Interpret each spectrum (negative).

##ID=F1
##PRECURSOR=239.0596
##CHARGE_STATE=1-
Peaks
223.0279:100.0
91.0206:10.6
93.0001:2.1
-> Ranked ion formulas (unconfirmed): C11H12ClN2O2- (76% of fragment height). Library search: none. Retention 3.6 min.

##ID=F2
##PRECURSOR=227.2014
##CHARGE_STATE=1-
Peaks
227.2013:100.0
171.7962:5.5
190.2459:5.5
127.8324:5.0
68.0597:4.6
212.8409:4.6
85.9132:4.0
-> Best ion formula, uncertain: C14H27O2-. Retention 3.6 min.

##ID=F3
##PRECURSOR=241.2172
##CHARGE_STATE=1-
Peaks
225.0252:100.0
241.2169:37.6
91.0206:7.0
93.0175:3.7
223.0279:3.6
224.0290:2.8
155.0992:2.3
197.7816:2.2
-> Best ion formula, uncertain: C15H29O2-. Much of the strong signal is not assigned to this ion. The spectrum may be mixed. Retention 3.6 min.

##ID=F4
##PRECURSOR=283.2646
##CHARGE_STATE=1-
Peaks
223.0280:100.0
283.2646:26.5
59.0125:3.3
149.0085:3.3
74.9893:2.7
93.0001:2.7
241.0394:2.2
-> Best ion formula, uncertain: C18H35O2-. Much of the strong signal is not assigned to this ion. Retention 3.6 min.

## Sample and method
Source: Homo sapiens
Instrument: Thermo Scientific Q Exactive Orbitrap
Sample metadata: clinical group: secondary progressive multiple sclerosis; material: cerebrospinal fluid; time: run-in end (before transplantation); method: lipidomics negative mode; treatment: intracerebroventricular transplantation of allogeneic neural stem cells; time group: REND
Title: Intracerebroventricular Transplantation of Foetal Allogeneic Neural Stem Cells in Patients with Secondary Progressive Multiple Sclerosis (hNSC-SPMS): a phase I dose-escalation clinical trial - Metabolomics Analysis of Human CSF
